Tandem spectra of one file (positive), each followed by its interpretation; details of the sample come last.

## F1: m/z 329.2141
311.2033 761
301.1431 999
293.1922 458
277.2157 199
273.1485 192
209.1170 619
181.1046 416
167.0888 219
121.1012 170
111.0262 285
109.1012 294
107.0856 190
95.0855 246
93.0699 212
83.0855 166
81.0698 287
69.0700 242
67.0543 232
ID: Tentative composition C18H33O3S+. This scan alone may not settle the call. Confidence 0.72. RT = 350 s.
Peak formulas, by exact mass: 67.0543: C5H7+; 69.0700: C5H9+; 81.0698: C6H9+; 83.0855: C6H11+; 93.0699: C7H9+; 95.0855: C7H11+; 107.0856: C8H11+; 109.1012: C8H13+; 111.0262: C6H7S+; 121.1012: C9H13+; 167.0888: C10H15S+; 181.1046: C11H17S+; 209.1170: C12H17O3+; 277.2157: C18H29O2+; 311.2033: C18H31O2S+

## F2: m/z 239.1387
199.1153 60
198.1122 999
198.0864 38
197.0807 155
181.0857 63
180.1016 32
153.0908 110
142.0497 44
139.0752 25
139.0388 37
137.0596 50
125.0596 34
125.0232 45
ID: Tentative composition C12H19N2O3+. Confidence 0.87. RT = 370 s.
Peak formulas, by exact mass: 125.0232: C6H5O3+; 137.0596: C8H9O2+; 142.0497: C6H8NO3+; 153.0908: C9H13O2+; 181.0857: C10H13O3+; 198.1122: C10H16NO3+

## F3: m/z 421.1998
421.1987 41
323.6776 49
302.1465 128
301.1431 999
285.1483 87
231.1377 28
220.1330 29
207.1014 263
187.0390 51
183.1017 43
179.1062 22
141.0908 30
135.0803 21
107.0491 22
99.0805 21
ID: Tentative composition C26H29O5+. Confidence 0.68. RT = 350 s.
Peak formulas, by exact mass: 183.1017: C10H15O3+; 187.0390: C11H7O3+; 207.1014: C12H15O3+; 285.1483: C18H21O3+; 301.1431: C18H21O4+; 421.1987: C26H29O5+ precursor

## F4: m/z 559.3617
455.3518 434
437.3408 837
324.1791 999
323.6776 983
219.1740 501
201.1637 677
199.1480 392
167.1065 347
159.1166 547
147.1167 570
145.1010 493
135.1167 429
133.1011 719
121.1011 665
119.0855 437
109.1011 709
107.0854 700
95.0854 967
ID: Tentative composition C33H51O7+. Confidence 0.57. RT = 349 s.
Peak formulas, by exact mass: 95.0854: C7H11+; 107.0854: C8H11+; 109.1011: C8H13+; 119.0855: C9H11+; 121.1011: C9H13+; 133.1011: C10H13+; 135.1167: C10H15+; 145.1010: C11H13+; 147.1167: C11H15+; 159.1166: C12H15+; 167.1065: C10H15O2+; 199.1480: C15H19+; 201.1637: C15H21+; 219.1740: C15H23O+; 437.3408: C30H45O2+; 455.3518: C30H47O3+

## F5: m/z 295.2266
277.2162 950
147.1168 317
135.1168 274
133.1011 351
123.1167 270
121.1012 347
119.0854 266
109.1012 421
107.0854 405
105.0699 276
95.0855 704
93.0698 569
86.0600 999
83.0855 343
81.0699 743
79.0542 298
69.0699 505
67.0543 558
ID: Ion formula C18H31O3+; adduct and structure open. Confidence 1.00. RT = 368 s.
Peak formulas, by exact mass: 67.0543: C5H7+; 69.0699: C5H9+; 79.0542: C6H7+; 81.0699: C6H9+; 83.0855: C6H11+; 93.0698: C7H9+; 95.0855: C7H11+; 105.0699: C8H9+; 107.0854: C8H11+; 109.1012: C8H13+; 119.0854: C9H11+; 121.1012: C9H13+; 123.1167: C9H15+; 133.1011: C10H13+; 135.1168: C10H15+; 147.1168: C11H15+; 277.2162: C18H29O2+

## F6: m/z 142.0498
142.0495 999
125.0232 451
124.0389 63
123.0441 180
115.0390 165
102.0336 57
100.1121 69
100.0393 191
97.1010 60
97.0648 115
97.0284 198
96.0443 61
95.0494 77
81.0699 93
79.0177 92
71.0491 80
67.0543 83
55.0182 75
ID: Ion formula C6H8NO3+; adduct and structure open. This scan alone may not settle the call. Confidence 0.97. RT = 359 s.
Peak formulas, by exact mass: 55.0182: C3H3O+; 67.0543: C5H7+; 71.0491: C4H7O+; 79.0177: C5H3O+; 96.0443: C5H6NO+; 97.0284: C5H5O2+; 100.0393: C4H6NO2+; 115.0390: C5H7O3+; 124.0389: C6H6NO2+; 125.0232: C6H5O3+; 142.0495: C6H8NO3+ precursor

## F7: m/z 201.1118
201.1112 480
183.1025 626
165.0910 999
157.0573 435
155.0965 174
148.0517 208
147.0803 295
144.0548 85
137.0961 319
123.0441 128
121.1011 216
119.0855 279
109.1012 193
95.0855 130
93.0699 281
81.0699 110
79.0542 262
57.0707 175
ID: Likely formula C10H16O4 ([M+H]+, ion C10H17O4+). Confidence 0.89. RT = 357 s.
Peak formulas, by exact mass: 57.0707: C4H9+; 79.0542: C6H7+; 81.0699: C6H9+; 93.0699: C7H9+; 95.0855: C7H11+; 109.1012: C8H13+; 119.0855: C9H11+; 121.1011: C9H13+; 123.0441: C7H7O2+; 137.0961: C9H13O+; 147.0803: C10H11O+; 165.0910: C10H13O2+; 201.1112: C10H17O4+ precursor

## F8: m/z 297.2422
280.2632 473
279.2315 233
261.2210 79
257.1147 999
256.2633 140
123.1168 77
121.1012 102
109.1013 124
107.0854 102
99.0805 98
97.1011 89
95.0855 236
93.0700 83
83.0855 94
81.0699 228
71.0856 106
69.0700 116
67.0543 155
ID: Ion formula C18H33O3+; adduct and structure open. Some main peaks are unassigned, so the spectrum may be mixed. RT = 353 s

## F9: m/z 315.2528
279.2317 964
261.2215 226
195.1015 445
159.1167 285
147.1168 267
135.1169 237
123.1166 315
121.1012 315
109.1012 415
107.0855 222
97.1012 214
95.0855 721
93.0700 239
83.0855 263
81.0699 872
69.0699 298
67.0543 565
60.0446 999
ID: Ion formula C18H35O4+; adduct and structure open. Confidence 1.00. RT = 349 s.
Peak formulas, by exact mass: 67.0543: C5H7+; 69.0699: C5H9+; 81.0699: C6H9+; 83.0855: C6H11+; 93.0700: C7H9+; 95.0855: C7H11+; 97.1012: C7H13+; 107.0855: C8H11+; 109.1012: C8H13+; 121.1012: C9H13+; 123.1166: C9H15+; 135.1169: C10H15+; 147.1168: C11H15+; 159.1167: C12H15+; 261.2215: C18H29O+; 279.2317: C18H31O2+

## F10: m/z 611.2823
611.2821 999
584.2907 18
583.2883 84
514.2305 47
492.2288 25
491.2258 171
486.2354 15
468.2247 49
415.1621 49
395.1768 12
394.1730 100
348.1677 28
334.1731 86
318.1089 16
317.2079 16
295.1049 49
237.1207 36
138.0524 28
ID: Tentative composition C33H40N4NaO6+. Confidence 0.58. RT = 370 s.
Peak formulas, by exact mass: 138.0524: C5H9NNaO2+; 237.1207: C10H18N2NaO3+; 295.1049: C15H16N2NaO3+; 334.1731: C15H25N3NaO4+; 348.1677: C19H23N3NaO2+; 394.1730: C20H25N3NaO4+; 468.2247: C27H31N3NaO3+; 486.2354: C27H33N3NaO4+; 491.2258: C25H32N4NaO5+; 514.2305: C28H33N3NaO5+; 583.2883: C32H40N4NaO5+; 611.2821: C33H40N4NaO6+ precursor
Chance of each structure for C33H40N4O6 [M+Na]+: CC(C)C1NC(=O)C2CCCN2C(=O)C(Cc2ccccc2)NC(=O)C(Cc2ccccc2)OC(=O)C2CCCN2C1=O (in silico) 0.13; other 0.87

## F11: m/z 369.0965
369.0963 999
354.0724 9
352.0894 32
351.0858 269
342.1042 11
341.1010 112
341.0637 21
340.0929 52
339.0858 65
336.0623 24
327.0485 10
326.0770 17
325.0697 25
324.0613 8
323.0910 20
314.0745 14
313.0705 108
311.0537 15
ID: Likely formula C20H16O7 ([M+H]+, ion C20H17O7+). Confidence 0.89. RT = 349 s.
Peak formulas, by exact mass: 313.0705: C17H13O6+; 323.0910: C19H15O5+; 325.0697: C18H13O6+; 339.0858: C19H15O6+; 340.0929: C19H16O6+•; 341.1010: C19H17O6+; 351.0858: C20H15O6+; 369.0963: C20H17O7+ precursor
Chance of each structure for C20H16O7 [M+H]+: COc1cc(O)c2c(c1)C(=O)c1cc(OC)c3c(c1C2=O)OC1OCCC31 0.07; 6,8-O-Dimethylversicolorin B, COc1cc(OC)c2c(c1)C(=O)c1cc3c(c(O)c1C2=O)C1CCOC1O3 0.04; Aversin, COc1cc(O)c2c(c1)C(=O)c1cc3c(c(OC)c1C2=O)C1CCOC1O3 0.03; other 0.86

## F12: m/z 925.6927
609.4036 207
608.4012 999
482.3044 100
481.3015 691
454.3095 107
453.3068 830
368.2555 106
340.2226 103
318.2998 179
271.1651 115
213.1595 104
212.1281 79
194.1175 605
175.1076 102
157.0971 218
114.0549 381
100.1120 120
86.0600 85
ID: Fragments with one fitting formula: 157.0971 C7H13N2O2+, 114.0549 C5H8NO2+, 100.1120 C6H14N+, 86.0600 C4H8NO+. RT = 356 s

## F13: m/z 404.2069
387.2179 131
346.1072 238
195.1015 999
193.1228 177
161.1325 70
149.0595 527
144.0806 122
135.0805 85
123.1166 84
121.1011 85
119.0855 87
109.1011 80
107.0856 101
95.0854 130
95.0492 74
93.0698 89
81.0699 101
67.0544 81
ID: Tentative composition C22H30NO6+. This scan alone may not settle the call. Confidence 0.84. RT = 360 s.
Peak formulas, by exact mass: 67.0544: C5H7+; 81.0699: C6H9+; 93.0698: C7H9+; 95.0492: C6H7O+; 95.0854: C7H11+; 107.0856: C8H11+; 109.1011: C8H13+; 119.0855: C9H11+; 121.1011: C9H13+; 123.1166: C9H15+; 135.0805: C9H11O+; 144.0806: C10H10N+; 149.0595: C9H9O2+; 161.1325: C12H17+; 193.1228: C12H17O2+; 195.1015: C11H15O3+

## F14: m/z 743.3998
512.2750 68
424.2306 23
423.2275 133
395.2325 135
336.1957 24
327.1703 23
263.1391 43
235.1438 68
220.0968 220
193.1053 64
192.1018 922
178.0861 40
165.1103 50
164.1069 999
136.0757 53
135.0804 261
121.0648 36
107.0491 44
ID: Tentative composition C42H55N4O8+. Confidence 0.78. RT = 358 s.
Peak formulas, by exact mass: 107.0491: C7H7O+; 135.0804: C9H11O+; 136.0757: C8H10NO+; 164.1069: C10H14NO+; 178.0861: C10H12NO2+; 192.1018: C11H14NO2+; 220.0968: C12H14NO3+; 235.1438: C13H19N2O2+; 263.1391: C14H19N2O3+; 395.2325: C24H31N2O3+; 423.2275: C25H31N2O4+; 512.2750: C28H38N3O6+

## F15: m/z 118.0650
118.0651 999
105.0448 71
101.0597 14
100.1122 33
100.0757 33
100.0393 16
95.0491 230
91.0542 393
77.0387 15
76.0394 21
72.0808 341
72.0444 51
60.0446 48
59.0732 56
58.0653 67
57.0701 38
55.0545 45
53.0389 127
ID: Tentative composition C8H8N+. RT = 359 s

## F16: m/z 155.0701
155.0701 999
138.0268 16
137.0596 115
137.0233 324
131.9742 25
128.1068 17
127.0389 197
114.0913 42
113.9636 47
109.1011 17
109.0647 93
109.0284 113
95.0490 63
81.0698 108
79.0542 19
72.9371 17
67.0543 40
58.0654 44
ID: Likely formula C8H10O3 ([M+H]+, ion C8H11O3+). Confidence 0.74. RT = 369 s.
Peak formulas, by exact mass: 67.0543: C5H7+; 79.0542: C6H7+; 81.0698: C6H9+; 95.0490: C6H7O+; 109.0284: C6H5O2+; 109.0647: C7H9O+; 127.0389: C6H7O3+; 137.0596: C8H9O2+; 155.0701: C8H11O3+ precursor

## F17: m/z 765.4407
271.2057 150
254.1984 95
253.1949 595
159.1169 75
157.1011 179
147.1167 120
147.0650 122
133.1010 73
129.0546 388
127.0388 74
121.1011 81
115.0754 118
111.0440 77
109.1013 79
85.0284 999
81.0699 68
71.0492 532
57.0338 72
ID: Tentatively CC(=O)OCC1OC(OC2CCC3(C)C(=CCC4C3CCC3(C)C4CC4OC5(CCC(C)CO5)C(C)C43)C2)C(OC2OC(C)C(O)C(O)C2O)C(O)C1O or a related isomer (C41H64O13, [M+H]+). Likely class: Steroids and steroid derivatives. Confidence 0.67. RT = 360 s.
Peak formulas, by exact mass: 57.0338: C3H5O+; 71.0492: C4H7O+; 81.0699: C6H9+; 85.0284: C4H5O2+; 109.1013: C8H13+; 111.0440: C6H7O2+; 115.0754: C6H11O2+; 121.1011: C9H13+; 127.0388: C6H7O3+; 129.0546: C6H9O3+; 133.1010: C10H13+; 147.0650: C6H11O4+; 147.1167: C11H15+; 157.1011: C12H13+; 159.1169: C12H15+; 253.1949: C19H25+; 271.2057: C19H27O+
Chance of each structure for C41H64O13 [M+H]+: CC(=O)OCC1OC(OC2CCC3(C)C(=CCC4C3CCC3(C)C4CC4OC5(CCC(C)CO5)C(C)C43)C2)C(OC2OC(C)C(O)C(O)C2O)C(O)C1O 0.67; other 0.33

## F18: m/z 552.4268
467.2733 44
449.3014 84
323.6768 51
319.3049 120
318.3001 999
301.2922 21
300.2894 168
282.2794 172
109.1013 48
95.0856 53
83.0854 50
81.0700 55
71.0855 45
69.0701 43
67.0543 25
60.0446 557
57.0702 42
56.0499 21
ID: Likely formula C32H57NO6 ([M+H]+, ion C32H58NO6+). Confidence 0.85. RT = 357 s.
Peak formulas, by exact mass: 57.0702: C4H9+; 60.0446: C2H6NO+; 69.0701: C5H9+; 71.0855: C5H11+; 81.0700: C6H9+; 83.0854: C6H11+; 95.0856: C7H11+; 109.1013: C8H13+; 282.2794: C18H36NO+; 300.2894: C18H38NO2+; 318.3001: C18H40NO3+

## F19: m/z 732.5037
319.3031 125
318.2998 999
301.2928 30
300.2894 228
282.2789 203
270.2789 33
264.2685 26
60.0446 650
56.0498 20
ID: Candidate ion formulas, none certain: C42H70NO9+, score 0.84. Top candidate: [M+H]+ of C42H69NO9. If C42H70NO9+: fragments: 318.2998 C18H40NO3+, 300.2894 C18H38NO2+, 282.2789 C18H36NO+, 60.0446 C2H6NO+. RT = 358 s

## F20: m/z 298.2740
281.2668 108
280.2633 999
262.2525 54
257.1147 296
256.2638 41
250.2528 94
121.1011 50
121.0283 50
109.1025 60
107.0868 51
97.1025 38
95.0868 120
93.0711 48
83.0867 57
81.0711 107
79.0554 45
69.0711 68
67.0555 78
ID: Likely formula C18H35NO2 ([M+H]+, ion C18H36NO2+). Confidence 0.73. RT = 356 s.
Peak formulas, by exact mass: 121.1011: C9H13+; 250.2528: C17H32N+; 256.2638: C16H34NO+; 262.2525: C18H32N+; 280.2633: C18H34NO+

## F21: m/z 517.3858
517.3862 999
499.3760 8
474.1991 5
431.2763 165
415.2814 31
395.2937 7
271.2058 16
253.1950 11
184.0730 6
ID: Tentative composition C30H54NaO5+. Confidence 0.54. RT = 371 s.
Peak formulas, by exact mass: 253.1950: C19H25+; 271.2058: C19H27O+; 415.2814: C24H40NaO4+; 431.2763: C24H40NaO5+; 499.3760: C30H52NaO4+; 517.3862: C30H54NaO5+ precursor

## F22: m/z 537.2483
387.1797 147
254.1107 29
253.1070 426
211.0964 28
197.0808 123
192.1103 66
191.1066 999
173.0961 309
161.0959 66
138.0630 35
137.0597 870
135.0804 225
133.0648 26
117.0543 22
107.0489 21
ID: Likely formula C31H36O8 ([M+H]+, ion C31H37O8+). Confidence 0.77. RT = 364 s.
Peak formulas, by exact mass: 135.0804: C9H11O+; 137.0597: C8H9O2+; 161.0959: C11H13O+; 173.0961: C12H13O+; 191.1066: C12H15O2+; 197.0808: C10H13O4+; 253.1070: C13H17O5+; 387.1797: C22H27O6+

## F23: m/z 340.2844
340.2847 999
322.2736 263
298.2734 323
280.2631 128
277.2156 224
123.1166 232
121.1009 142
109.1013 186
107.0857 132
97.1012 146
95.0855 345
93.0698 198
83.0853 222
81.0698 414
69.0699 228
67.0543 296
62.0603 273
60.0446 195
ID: A weak lead: NAE 18:2;O, C20H37NO3, [M+H]+. Confidence 0.55. RT = 366 s.
Peak formulas, by exact mass: 60.0446: C2H6NO+; 62.0603: C2H8NO+; 67.0543: C5H7+; 69.0699: C5H9+; 81.0698: C6H9+; 83.0853: C6H11+; 93.0698: C7H9+; 95.0855: C7H11+; 97.1012: C7H13+; 107.0857: C8H11+; 109.1013: C8H13+; 121.1009: C9H13+; 123.1166: C9H15+; 277.2156: C18H29O2+; 280.2631: C18H34NO+; 298.2734: C18H36NO2+; 322.2736: C20H36NO2+; 340.2847: C20H38NO3+ precursor

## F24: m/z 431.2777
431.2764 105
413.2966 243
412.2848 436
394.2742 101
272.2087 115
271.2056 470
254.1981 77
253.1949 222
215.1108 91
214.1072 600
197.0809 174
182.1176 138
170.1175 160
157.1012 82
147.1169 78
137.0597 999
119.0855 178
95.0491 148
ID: Fragments with one fitting formula: 170.1175 C9H16NO2+, 157.1012 C12H13+, 147.1169 C11H15+, 137.0597 C8H9O2+, 119.0855 C9H11+, 95.0491 C6H7O+. RT = 369 s

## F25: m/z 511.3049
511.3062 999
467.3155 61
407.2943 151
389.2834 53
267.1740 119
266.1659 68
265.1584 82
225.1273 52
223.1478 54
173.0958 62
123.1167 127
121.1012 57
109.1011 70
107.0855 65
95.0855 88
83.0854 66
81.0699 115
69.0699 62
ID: Precursor loses CO2 to 467.3155. Candidate ion formulas, none certain: C31H43O6+, score 0.89. If C31H43O6+: assigned ions: 467.3155 C30H43O4+, 407.2943 C28H39O2+, 389.2834 C28H37O+, 267.1740 C19H23O+, 265.1584 C19H21O+, 225.1273 C16H17O+, 223.1478 C17H19+, 173.0958 C12H13O+, 123.1167 C9H15+, 121.1012 C9H13+, 109.1011 C8H13+, 107.0855 C8H11+, 95.0855 C7H11+, 83.0854 C6H11+, 81.0699 C6H9+, 69.0699 C5H9+. RT = 372 s

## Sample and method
Organism or sample type: Alternaria
Instrument: Q Exactive
Study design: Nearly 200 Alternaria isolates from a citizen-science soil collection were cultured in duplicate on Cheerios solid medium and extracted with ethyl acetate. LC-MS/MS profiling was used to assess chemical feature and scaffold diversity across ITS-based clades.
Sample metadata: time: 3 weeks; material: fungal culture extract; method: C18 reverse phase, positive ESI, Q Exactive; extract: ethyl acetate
Data set: Chemical and Genetic Fungal Diversity
MassIVE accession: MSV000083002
